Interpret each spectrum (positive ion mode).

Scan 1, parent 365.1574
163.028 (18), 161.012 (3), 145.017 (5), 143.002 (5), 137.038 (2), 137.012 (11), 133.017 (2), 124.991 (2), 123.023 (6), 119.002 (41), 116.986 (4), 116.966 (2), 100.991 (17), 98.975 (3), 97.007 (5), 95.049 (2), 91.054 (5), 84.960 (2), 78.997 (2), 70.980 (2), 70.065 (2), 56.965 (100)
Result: The ion is C14H30KO8+. Another ion of the same compound would help confirm this. Much of the strong signal is not assigned to this ion. Energy setting: 80.

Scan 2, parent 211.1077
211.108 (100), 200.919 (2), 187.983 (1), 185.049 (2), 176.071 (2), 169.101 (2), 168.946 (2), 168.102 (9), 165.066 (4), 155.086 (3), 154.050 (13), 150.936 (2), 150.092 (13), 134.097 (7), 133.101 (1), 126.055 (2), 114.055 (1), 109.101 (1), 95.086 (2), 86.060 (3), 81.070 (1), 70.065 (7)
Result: Ion formula probably C10H15N2O3+. Energy setting: 20.
Fragment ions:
- m/z 70.065 C4H8N+
- m/z 81.070 C6H9+
- m/z 86.060 C4H8NO+
- m/z 95.086 C7H11+
- m/z 109.101 C8H13+
- m/z 114.055 C5H8NO2+ (loss of C5H7NO)
- m/z 126.055 C6H8NO2+ (loss of C4H7NO)
- m/z 134.097 C9H12N+ (loss of CH3NO3)
- m/z 150.092 C9H12NO+ (loss of CH3NO2)
- m/z 154.050 C7H8NO3+ (loss of C3H7N)
- m/z 165.066 C8H9N2O2+ (loss of C2H6O)
- m/z 168.102 C9H14NO2+ (loss of HNCO)
- m/z 176.071 C10H10NO2+ (loss of H2O + NH3)
- m/z 211.108 precursor

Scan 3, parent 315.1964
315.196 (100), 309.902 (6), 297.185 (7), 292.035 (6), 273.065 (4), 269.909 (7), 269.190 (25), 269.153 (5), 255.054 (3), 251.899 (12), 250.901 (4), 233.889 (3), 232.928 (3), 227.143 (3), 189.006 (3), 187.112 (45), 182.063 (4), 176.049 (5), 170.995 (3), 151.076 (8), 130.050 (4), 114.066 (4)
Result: [M+H]+ of C20H26O3; a weak lead is CC(C)c1ccc2c(c1)C(=O)CC1C(C)(C(=O)O)CCCC21C or something close to it. Class: Prenol lipids. Energy setting: 20.
Structure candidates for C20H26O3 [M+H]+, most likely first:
- CC(C)c1ccc2c(c1)C(=O)CC1C(C)(C(=O)O)CCCC21C 0.31
- CC(C)c1ccc2c(c1)C(=O)CC1C(C)(OC=O)CCCC21C 0.03
- not listed 0.66
Fragment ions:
- m/z 151.076 C9H11O2+
- m/z 187.112 C13H15O+
- m/z 227.143 C16H19O+ (loss of C4H8O2)
- m/z 269.153 C18H21O2+ (loss of C2H6O)
- m/z 269.190 C19H25O+ (loss of CH2O2)
- m/z 297.185 C20H25O2+ (loss of H2O)
- m/z 315.196 precursor

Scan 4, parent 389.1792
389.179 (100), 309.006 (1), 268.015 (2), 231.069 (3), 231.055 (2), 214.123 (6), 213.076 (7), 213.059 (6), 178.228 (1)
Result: Ion formula probably C16H30NaO9+. Another ion of the same compound would help confirm this. Energy setting: 25.

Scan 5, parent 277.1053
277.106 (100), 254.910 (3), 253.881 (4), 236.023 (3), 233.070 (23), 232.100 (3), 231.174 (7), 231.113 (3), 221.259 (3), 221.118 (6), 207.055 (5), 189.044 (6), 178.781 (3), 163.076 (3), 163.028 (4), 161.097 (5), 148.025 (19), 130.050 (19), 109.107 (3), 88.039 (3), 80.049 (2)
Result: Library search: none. No confident formula. Low-mass fragments fit 130.050 C5H8NO3+, 88.039 C3H6NO2+. Energy setting: 20.

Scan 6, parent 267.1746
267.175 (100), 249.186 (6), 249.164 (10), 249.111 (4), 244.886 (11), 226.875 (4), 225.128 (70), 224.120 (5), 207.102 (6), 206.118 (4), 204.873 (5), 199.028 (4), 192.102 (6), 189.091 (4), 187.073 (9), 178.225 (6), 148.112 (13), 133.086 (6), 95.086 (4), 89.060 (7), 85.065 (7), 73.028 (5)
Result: Ion formula probably C19H23O+. Energy setting: 20.
Fragment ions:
- m/z 85.065 C5H9O+
- m/z 95.086 C7H11+
- m/z 225.128 C16H17O+ (loss of C3H6)
- m/z 249.164 C19H21+ (loss of H2O)
- m/z 267.175 precursor

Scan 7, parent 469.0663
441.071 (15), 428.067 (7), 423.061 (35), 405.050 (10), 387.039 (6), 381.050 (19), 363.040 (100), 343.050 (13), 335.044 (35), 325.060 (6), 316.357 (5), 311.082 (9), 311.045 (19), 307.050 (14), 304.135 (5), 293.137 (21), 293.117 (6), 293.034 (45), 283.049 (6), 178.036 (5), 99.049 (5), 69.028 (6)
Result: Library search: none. No confident formula. Mass differences fit CO to 441.071, CH2O2 to 423.061, C6H8O6 to 293.034. Energy setting: 15.

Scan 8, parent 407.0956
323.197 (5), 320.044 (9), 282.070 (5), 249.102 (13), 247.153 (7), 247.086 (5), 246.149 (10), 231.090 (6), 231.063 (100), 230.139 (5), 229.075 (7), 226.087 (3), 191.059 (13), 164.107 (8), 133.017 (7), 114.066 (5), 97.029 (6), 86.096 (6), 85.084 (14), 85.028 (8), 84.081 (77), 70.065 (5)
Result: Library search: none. No confident formula. Mass differences fit C6H8O6 to 231.063. Low-mass fragments fit 164.107 C10H14NO+, 97.029 C5H5O2+, 86.096 C5H12N+, 85.028 C4H5O2+, 84.081 C5H10N+. Energy setting: 40.

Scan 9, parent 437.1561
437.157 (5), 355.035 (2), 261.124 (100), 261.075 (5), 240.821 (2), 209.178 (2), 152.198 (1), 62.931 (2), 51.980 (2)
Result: Likely formula C20H24N2O9 ([M+H]+, ion C20H25N2O9+). Class: Organooxygen compounds. This scan alone may not settle the call. Energy setting: 15.
Structure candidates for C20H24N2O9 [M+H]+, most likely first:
- O=C(O)C1OC(OC2CC3C(=O)NC(Cc4ccccc4)C(=O)N3C2)C(O)C(O)C1O (in silico) 0.17
- not listed 0.83
Fragment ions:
- m/z 261.124 C14H17N2O3+
- m/z 437.157 precursor

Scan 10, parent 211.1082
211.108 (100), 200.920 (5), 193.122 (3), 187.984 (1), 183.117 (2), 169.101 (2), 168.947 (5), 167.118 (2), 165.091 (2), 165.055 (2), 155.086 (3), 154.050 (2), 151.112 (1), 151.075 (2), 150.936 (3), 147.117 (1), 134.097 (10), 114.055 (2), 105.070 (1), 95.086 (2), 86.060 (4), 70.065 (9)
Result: Ion formula probably C10H15N2O3+. This scan alone may not settle the call. Energy setting: 20.
Fragment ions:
- m/z 70.065 C4H8N+
- m/z 86.060 C4H8NO+
- m/z 95.086 C7H11+
- m/z 105.070 C8H9+
- m/z 114.055 C5H8NO2+ (loss of C5H7NO)
- m/z 134.097 C9H12N+ (loss of CH3NO3)
- m/z 151.075 C9H11O2+ (loss of CH4N2O)
- m/z 154.050 C7H8NO3+ (loss of C3H7N)
- m/z 165.055 C9H9O3+ (loss of CH6N2)
- m/z 167.118 C9H15N2O+ (loss of CO2)
- m/z 211.108 precursor

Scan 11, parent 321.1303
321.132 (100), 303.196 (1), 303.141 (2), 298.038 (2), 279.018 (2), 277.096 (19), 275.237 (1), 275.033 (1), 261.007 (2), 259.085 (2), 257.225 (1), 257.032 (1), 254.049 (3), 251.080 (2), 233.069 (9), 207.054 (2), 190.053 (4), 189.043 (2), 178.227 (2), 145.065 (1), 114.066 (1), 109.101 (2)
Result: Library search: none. No confident formula. Low-mass fragments fit 114.066 C4H8N3O+, 109.101 C8H13+. Energy setting: 20.

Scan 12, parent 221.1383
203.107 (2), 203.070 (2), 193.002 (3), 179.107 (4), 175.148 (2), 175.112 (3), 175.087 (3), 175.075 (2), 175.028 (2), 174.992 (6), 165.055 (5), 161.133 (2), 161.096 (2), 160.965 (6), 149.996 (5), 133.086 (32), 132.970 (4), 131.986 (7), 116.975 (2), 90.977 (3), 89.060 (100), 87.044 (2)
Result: Tentatively 15-Crown-5, C1COCCOCCOCCOCCO1 (C10H20O5, [M+H]+). Energy setting: 20.
Structure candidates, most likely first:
- 15-Crown-5, C1COCCOCCOCCOCCO1 as [M+H]+ 0.50
- pentaethylene glycol, OCCOCCOCCOCCOCCO as [M+H-H2O]+ 0.14
- not listed 0.36
Fragment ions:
- m/z 89.060 C4H9O2+
- m/z 133.086 C6H13O3+ (loss of C4H8O2)

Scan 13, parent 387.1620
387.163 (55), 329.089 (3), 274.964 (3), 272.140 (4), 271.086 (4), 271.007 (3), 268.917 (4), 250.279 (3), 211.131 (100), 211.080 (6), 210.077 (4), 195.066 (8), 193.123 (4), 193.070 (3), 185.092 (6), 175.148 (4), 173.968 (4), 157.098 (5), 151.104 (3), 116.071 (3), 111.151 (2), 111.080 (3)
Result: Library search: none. No confident formula. Mass differences fit C6H8O6 to 211.131. Low-mass fragments fit 157.098 C7H13N2O2+. Energy setting: 20.

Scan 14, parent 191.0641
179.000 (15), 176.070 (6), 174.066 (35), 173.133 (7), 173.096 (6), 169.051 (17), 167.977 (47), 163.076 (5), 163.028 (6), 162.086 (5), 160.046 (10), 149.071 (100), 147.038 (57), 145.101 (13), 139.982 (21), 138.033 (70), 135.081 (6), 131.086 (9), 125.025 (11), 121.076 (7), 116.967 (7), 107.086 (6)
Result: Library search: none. No confident formula. Low-mass fragments fit 131.086 C10H11+. Energy setting: 20.

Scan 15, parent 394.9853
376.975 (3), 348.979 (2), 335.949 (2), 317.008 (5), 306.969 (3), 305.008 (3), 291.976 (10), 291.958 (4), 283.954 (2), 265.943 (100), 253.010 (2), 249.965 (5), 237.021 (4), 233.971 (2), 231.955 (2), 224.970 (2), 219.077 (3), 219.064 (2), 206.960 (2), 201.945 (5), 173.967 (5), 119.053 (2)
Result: Likely inorganic or metal-containing ion. Energy setting: 25.

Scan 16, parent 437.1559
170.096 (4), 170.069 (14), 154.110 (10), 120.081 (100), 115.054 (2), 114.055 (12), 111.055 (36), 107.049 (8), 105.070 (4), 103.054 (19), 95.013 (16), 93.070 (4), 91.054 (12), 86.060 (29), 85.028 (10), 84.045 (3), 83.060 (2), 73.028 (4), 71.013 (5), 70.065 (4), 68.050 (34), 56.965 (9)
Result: Likely formula C20H24N2O9 ([M+H]+, ion C20H25N2O9+). Class: Organooxygen compounds. This scan alone may not settle the call. Energy setting: 80.
Structure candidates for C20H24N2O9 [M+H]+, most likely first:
- O=C(O)C1OC(OC2CC3C(=O)NC(Cc4ccccc4)C(=O)N3C2)C(O)C(O)C1O (in silico) 0.17
- not listed 0.83
Fragment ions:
- m/z 68.050 C4H6N+
- m/z 70.065 C4H8N+
- m/z 71.013 C3H3O2+
- m/z 73.028 C3H5O2+
- m/z 85.028 C4H5O2+
- m/z 86.060 C4H8NO+
- m/z 91.054 C7H7+
- m/z 93.070 C7H9+
- m/z 95.013 C5H3O2+
- m/z 103.054 C8H7+
- m/z 105.070 C8H9+
- m/z 107.049 C7H7O+
- m/z 111.055 C5H7N2O+
- m/z 114.055 C5H8NO2+
- m/z 120.081 C8H10N+
- m/z 170.069 C7H10N2O3+•

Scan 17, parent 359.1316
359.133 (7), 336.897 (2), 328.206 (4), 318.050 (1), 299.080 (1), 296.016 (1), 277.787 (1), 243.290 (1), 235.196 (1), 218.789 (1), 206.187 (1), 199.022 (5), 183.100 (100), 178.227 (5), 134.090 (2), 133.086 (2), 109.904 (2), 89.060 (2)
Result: Likely formula C14H24O9 ([M+Na]+, ion C14H24NaO9+). This scan alone may not settle the call. Energy setting: 20.
Fragment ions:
- m/z 183.100 C8H16NaO3+
- m/z 199.022 C6H8NaO6+
- m/z 359.133 precursor

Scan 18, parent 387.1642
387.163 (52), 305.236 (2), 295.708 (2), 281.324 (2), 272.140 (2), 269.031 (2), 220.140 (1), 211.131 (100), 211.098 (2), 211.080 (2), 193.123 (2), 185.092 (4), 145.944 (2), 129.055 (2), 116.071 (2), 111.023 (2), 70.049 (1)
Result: Likely formula C16H28O9 ([M+Na]+, ion C16H28NaO9+). Energy setting: 20.
Fragment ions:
- m/z 211.131 C10H20NaO3+
- m/z 387.163 precursor

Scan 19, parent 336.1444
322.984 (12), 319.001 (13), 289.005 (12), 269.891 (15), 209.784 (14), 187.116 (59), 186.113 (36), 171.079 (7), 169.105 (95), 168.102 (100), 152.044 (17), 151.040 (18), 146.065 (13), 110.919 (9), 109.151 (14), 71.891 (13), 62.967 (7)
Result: Ion formula probably C17H22NO6+. Another ion of the same compound would help confirm this. Energy setting: 10.

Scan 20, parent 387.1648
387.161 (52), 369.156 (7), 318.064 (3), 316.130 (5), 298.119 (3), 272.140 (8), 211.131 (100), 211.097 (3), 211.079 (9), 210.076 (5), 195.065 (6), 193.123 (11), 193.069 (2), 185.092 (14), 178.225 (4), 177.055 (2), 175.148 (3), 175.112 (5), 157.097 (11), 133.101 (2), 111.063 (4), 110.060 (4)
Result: Likely formula C16H28O9 ([M+Na]+, ion C16H28NaO9+). Energy setting: 20.
Fragment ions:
- m/z 175.112 C12H15O+
- m/z 193.123 C12H17O2+
- m/z 195.065 C10H11O4+
- m/z 211.131 C10H20NaO3+
- m/z 387.161 precursor

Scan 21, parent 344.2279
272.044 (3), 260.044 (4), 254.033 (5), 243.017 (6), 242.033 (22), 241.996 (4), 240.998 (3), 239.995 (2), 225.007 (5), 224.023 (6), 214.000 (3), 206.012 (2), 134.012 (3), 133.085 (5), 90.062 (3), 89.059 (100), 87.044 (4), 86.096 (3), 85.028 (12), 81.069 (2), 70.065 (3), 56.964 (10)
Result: [M+NH4]+ of C14H30O8: heptaethylene glycol, OCCOCCOCCOCCOCCOCCOCCO. This scan alone may not settle the call. Energy setting: 50.
Structure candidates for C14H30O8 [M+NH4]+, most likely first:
- heptaethylene glycol, OCCOCCOCCOCCOCCOCCOCCO 0.93
- not listed 0.07
Fragment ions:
- m/z 85.028 C4H5O2+
- m/z 87.044 C4H7O2+
- m/z 89.059 C4H9O2+ (*CCOCCO)
- m/z 133.085 C6H13O3+ (*CCOCCOCCO)

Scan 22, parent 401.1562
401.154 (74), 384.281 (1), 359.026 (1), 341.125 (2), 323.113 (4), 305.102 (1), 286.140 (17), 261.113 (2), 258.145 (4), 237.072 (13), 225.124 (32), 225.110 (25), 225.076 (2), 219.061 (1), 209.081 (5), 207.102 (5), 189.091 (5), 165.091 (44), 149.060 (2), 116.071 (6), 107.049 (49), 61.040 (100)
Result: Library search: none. No confident formula. Mass differences fit C6H8O6 to 225.124. Low-mass fragments fit 165.091 C10H13O2+, 116.071 C5H10NO2+, 107.049 C7H7O+. Energy setting: 10.

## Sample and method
Source given for the study: Homo sapiens
Title: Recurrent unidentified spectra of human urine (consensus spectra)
